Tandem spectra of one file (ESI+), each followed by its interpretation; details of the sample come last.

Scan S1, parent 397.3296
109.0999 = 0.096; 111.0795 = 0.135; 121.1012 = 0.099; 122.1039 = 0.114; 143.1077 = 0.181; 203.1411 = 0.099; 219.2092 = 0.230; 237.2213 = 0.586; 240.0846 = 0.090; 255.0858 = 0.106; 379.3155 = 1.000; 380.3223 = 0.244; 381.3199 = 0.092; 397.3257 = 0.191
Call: Best ion formula, uncertain: C24H45O4+. tR 486 s.

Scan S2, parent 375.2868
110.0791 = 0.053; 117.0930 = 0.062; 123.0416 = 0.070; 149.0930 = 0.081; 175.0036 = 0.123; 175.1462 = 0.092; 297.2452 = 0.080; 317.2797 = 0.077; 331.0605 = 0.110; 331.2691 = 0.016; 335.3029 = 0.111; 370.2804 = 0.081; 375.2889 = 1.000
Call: Best ion formula, uncertain: C24H39O3+. A better scan would help confirm this. tR 486 s.

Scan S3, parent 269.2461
93.0706 = 0.089 [C7H9+]; 95.0863 = 0.110 [C7H11+]; 99.0798 = 0.108 [C6H11O+]; 111.1176 = 0.104 [C8H15+]; 121.1013 = 0.102 [C9H13+]; 123.1137 = 0.077; 149.1310 = 0.127; 163.1465 = 0.072; 195.1844 = 0.075; 205.1972 = 0.162; 219.2087 = 0.170 [C16H27+ (loss of CH6O2)]; 223.2037 = 0.387 [C15H27O+ (loss of C2H6O)]; 237.2208 = 0.594 [C16H29O+ (loss of CH4O)]; 269.2484 = 1.000 [precursor]
Call: Tentatively the lipid FA 16:1 methyl ester (C17H32O2, [M+H]+). Estimated probability 0.58. tR 488 s.

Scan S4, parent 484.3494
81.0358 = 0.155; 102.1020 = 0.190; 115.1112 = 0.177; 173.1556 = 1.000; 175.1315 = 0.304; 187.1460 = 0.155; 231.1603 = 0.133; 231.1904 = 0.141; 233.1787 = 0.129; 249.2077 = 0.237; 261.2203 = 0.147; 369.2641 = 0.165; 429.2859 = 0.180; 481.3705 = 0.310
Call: Best ion formula, uncertain: C23H50NO9+. A better scan would help confirm this. tR 490 s.

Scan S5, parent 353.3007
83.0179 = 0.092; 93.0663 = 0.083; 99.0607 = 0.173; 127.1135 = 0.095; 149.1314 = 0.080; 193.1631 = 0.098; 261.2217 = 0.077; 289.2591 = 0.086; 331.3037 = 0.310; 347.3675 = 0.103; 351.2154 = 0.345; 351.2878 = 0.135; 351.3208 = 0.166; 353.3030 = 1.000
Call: Best ion formula, uncertain: C20H42NaO3+. This ion alone may not settle the call. tR 490 s.

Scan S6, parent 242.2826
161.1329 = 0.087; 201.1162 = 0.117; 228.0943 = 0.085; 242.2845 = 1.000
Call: Best ion formula, uncertain: C16H36N+. tR 492 s.

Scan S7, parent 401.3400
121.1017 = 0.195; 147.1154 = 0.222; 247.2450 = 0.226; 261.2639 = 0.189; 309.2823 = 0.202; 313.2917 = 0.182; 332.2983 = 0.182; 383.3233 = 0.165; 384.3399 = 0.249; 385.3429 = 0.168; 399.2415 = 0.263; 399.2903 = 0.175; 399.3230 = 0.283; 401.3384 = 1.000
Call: Ion C27H45O2+, likely [M+H]+ of C27H44O2; structure open. tR 492 s.

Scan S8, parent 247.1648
124.0861 = 1.000 [C6H10N3+]; 125.0863 = 0.111; 137.1287 = 0.158; 165.1126 = 0.125 [C8H13N4+ (loss of C4H6N2)]; 188.1438 = 0.111; 189.1164 = 0.255; 206.1406 = 0.334 [C10H16N5+ (loss of C2H3N)]; 247.1646 = 0.536 [precursor]
Call: Best ion formula, uncertain: C12H19N6+. Estimated probability 0.74. tR 493 s.

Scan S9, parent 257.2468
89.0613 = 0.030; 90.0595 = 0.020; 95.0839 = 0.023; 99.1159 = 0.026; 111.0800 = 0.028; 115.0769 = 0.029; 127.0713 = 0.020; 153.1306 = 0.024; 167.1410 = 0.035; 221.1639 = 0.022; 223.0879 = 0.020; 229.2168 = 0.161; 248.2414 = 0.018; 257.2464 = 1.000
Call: [M+H]+ of C16H32O2; a weak lead is Ethyl myristate, CCCCCCCCCCCCCC(=O)OCC or something close to it. tR 493 s.

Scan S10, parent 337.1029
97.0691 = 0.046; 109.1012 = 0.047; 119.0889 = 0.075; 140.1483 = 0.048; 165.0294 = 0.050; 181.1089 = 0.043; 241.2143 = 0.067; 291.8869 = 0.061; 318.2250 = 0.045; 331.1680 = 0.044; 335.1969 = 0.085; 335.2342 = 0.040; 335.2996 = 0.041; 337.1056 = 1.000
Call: Best ion formula, uncertain: C18H18NaO5+. A better scan would help confirm this. tR 494 s.

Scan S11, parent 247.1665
124.0867 = 1.000 [C6H10N3+]; 124.1675 = 0.040; 206.1460 = 0.251; 247.1658 = 0.614 [precursor]
Call: The ion is C12H19N6+. A better scan would help confirm this. Estimated probability 0.97. tR 494 s.

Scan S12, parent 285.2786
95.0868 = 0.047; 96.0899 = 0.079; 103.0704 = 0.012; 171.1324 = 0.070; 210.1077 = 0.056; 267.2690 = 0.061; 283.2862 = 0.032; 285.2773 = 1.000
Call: Best ion formula, uncertain: C18H37O2+. tR 495 s.

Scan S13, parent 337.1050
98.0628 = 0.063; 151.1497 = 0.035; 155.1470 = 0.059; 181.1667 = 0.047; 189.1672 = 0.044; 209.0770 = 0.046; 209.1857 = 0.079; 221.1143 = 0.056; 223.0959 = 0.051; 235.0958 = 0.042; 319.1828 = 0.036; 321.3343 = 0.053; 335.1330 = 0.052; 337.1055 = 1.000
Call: Best ion formula, uncertain: C18H18NaO5+. A better scan would help confirm this. tR 495 s.

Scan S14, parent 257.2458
97.0655 = 0.036 [C6H9O+]; 101.0561 = 0.030; 103.0768 = 0.116; 109.1018 = 0.044 [C8H13+]; 113.1318 = 0.034 [C8H17+]; 140.1502 = 0.047; 163.1463 = 0.040; 191.1845 = 0.033; 226.1032 = 0.038; 229.2174 = 0.388 [C14H29O2+ (loss of C2H4)]; 230.2195 = 0.097; 231.2311 = 0.038 [C14H31O2+ (loss of C2H2)]; 247.2249 = 0.066; 257.2474 = 1.000 [precursor]
Call: [M+H]+ of C16H32O2; a weak lead is Ethyl myristate, CCCCCCCCCCCCCC(=O)OCC or something close to it. Estimated probability 0.60. tR 496 s.
Structure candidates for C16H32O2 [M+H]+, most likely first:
Ethyl myristate, CCCCCCCCCCCCCC(=O)OCC, p=0.11
Methyl pentadecanoate, CCCCCCCCCCCCCCC(=O)OC, p=0.04
other, p=0.85

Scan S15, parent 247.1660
124.0870 = 1.000 [C6H10N3+]; 125.0875 = 0.052; 145.8158 = 0.027; 169.0893 = 0.110; 189.0974 = 0.097; 206.1339 = 0.179; 207.1368 = 0.062; 211.1328 = 0.124; 229.2180 = 0.034; 247.1657 = 0.610 [precursor]
Call: The ion is C12H19N6+. A better scan would help confirm this. Estimated probability 0.97. tR 496 s.

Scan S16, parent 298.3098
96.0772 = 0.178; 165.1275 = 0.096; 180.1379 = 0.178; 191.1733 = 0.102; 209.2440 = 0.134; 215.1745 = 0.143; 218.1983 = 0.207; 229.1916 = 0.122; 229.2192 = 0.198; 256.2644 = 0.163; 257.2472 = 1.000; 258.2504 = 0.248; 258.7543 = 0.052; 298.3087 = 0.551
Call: Best ion formula, uncertain: C19H40NO+. Some main peaks are unassigned, so the spectrum may be mixed. tR 500 s.

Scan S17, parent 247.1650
124.0873 = 1.000 [C6H10N3+]; 163.1127 = 0.072; 165.1168 = 0.111; 181.0666 = 0.117; 187.8798 = 0.066; 189.1149 = 0.075; 206.1402 = 0.129 [C10H16N5+ (loss of C2H3N)]; 229.1668 = 0.143; 229.2207 = 0.079; 247.1668 = 0.393 [precursor]
Call: The ion is C12H19N6+. A better scan would help confirm this. Estimated probability 0.93. tR 502 s.

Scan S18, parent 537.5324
112.0742 = 0.029; 176.1400 = 0.049; 228.1698 = 0.029; 249.2131 = 0.053; 266.2499 = 0.029; 271.2744 = 0.031; 281.2932 = 0.181 [C18H37N2+]; 282.2793 = 1.000 [C18H36NO+]; 283.2806 = 0.115; 299.3039 = 0.265 [C18H39N2O+]; 300.3134 = 0.084; 520.4830 = 0.043; 535.4069 = 0.078; 537.5359 = 0.449 [precursor]
Call: [M+H]+ of C34H68N2O2; a weak lead is N-[2-(hexadecanoylamino)ethyl]hexadecanamide, CCCCCCCCCCCCCCCC(=O)NCCNC(=O)CCCCCCCCCCCCCCC or something close to it. Estimated probability 0.64. tR 503 s.
Structure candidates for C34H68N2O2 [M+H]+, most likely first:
N-[2-(hexadecanoylamino)ethyl]hexadecanamide, CCCCCCCCCCCCCCCC(=O)NCCNC(=O)CCCCCCCCCCCCCCC, p=0.64
other, p=0.36

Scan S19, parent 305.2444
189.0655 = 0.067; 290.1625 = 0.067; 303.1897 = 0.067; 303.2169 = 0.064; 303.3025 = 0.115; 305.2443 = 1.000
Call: Best ion formula, uncertain: C20H33O2+. A better scan would help confirm this. tR 505 s.

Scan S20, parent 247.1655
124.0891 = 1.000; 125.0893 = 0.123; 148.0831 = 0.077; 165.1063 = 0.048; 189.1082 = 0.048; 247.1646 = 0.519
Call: The ion is C12H19N6+. A better scan would help confirm this. Some main peaks are unassigned, so the spectrum may be mixed. tR 505 s.

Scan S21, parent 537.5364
99.0802 = 0.104 [C6H11O+]; 115.1111 = 0.219 [C7H15O+]; 117.0929 = 0.239; 173.1541 = 0.493 [C10H21O2+]; 175.1333 = 0.279; 231.1977 = 0.167; 233.1728 = 0.173; 249.2121 = 0.104; 281.2950 = 0.126 [C18H37N2+]; 282.2776 = 1.000 [C18H36NO+]; 299.3076 = 0.306 [C18H39N2O+]; 495.2986 = 0.795; 496.3070 = 0.326; 537.5370 = 0.758 [precursor]
Call: Best ion formula, uncertain: C34H69N2O2+. Estimated probability 0.58. tR 508 s.
Structure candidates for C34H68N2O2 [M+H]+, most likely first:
N-[2-(hexadecanoylamino)ethyl]hexadecanamide, CCCCCCCCCCCCCCCC(=O)NCCNC(=O)CCCCCCCCCCCCCCC, p=0.38
2-hexyl-N-[2-(2-hexyldecanoylamino)ethyl]decanamide, CCCCCCCCC(CCCCCC)C(=O)NCCNC(=O)C(CCCCCC)CCCCCCCC, p=0.05
other, p=0.57

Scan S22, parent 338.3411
97.1003 = 0.049 [C7H13+]; 109.0985 = 0.036; 137.1331 = 0.032 [C10H17+]; 155.1421 = 0.027 [C10H19O+]; 177.1628 = 0.023 [C13H21+]; 212.1978 = 0.034; 240.2315 = 0.025 [C15H30NO+ (loss of C7H14)]; 268.2630 = 0.040 [C17H34NO+ (loss of C5H10)]; 299.3113 = 0.023; 303.3022 = 0.024 [C22H39+ (loss of H2O + NH3)]; 304.3029 = 0.022; 321.3154 = 0.151 [C22H41O+ (loss of NH3)]; 322.3218 = 0.067; 338.3410 = 1.000 [precursor]
Call: Ion C22H44NO+, likely [M+H]+ of C22H43NO; structure open. Estimated probability 0.73. tR 509 s.

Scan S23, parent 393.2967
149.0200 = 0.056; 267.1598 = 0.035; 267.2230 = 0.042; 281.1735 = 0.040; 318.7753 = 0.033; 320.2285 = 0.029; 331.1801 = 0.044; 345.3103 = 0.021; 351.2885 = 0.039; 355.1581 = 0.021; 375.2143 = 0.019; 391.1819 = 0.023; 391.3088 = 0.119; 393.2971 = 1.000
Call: Best ion formula, uncertain: C22H42NaO4+. tR 511 s.

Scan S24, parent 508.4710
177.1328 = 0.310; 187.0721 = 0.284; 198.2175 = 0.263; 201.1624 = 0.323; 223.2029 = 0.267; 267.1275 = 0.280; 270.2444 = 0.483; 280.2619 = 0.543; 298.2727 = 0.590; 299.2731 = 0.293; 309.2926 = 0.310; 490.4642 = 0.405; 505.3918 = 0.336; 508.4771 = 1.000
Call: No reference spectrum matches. Ranked ion formulas (unconfirmed): C32H62NO3+ 0.83. Top candidate: [M+H]+ of C32H61NO3. If C32H62NO3+: main product ions: 490.4642 C32H60NO2+, 298.2727 C18H36NO2+, 280.2619 C18H34NO+, 270.2444 C16H32NO2+, 201.1624 C15H21+. tR 511 s.

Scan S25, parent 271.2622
109.1009 = 0.059 [C8H13+]; 143.1101 = 0.072; 187.1447 = 0.034; 200.1225 = 0.016; 205.1922 = 0.043; 229.2143 = 0.029 [C14H29O2+ (loss of C3H6)]; 243.2312 = 0.266 [C15H31O2+ (loss of C2H4)]; 244.2313 = 0.096; 247.2270 = 0.040; 271.2610 = 1.000 [precursor]
Call: Ion C17H35O2+, likely [M+H]+ of C17H34O2; structure open. A better scan would help confirm this. Estimated probability 0.92. tR 512 s.
Structure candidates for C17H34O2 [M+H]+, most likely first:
Ethyl pentadecanoate, CCCCCCCCCCCCCCC(=O)OCC, p=0.30
other, p=0.70

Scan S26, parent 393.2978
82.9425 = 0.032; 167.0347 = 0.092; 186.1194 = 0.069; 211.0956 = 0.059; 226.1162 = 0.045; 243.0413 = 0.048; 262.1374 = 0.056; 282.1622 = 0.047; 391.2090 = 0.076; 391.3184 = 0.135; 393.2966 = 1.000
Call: Best ion formula, uncertain: C24H41O4+. A better scan would help confirm this. tR 512 s.

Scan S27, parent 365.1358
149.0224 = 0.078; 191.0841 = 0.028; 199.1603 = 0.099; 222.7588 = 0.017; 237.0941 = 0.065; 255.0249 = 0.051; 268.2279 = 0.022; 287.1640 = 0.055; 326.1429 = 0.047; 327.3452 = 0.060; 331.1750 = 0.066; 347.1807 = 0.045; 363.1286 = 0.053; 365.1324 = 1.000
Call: Best ion formula, uncertain: C20H22NaO5+. This ion alone may not settle the call. tR 515 s.

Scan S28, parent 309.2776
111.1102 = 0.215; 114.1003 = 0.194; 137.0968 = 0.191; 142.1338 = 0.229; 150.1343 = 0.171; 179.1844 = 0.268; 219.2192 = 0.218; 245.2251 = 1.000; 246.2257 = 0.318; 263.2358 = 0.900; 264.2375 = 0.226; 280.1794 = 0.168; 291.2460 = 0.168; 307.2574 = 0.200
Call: Probably FA 18:2 ethyl ester, C20H36O2, as [M+H]+. tR 515 s.

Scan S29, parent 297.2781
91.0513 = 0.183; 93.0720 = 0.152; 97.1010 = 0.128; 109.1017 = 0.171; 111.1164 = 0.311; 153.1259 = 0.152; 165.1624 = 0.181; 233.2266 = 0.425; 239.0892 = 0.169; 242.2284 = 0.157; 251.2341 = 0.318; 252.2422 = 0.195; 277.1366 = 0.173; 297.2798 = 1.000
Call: Probably FA 17:1 ethyl ester, C19H36O2, as [M+H]+. tR 516 s.

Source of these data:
Source: Homo sapiens
Acquired on: maXis
Preparation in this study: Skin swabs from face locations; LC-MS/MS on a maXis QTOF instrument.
Time: day 14, 84 hours after use
Material: facial skin swab
Treatment: Colgate facial cleanser
Project: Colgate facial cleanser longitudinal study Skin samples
Tags: Facial cleanser, skin, temporal
MassIVE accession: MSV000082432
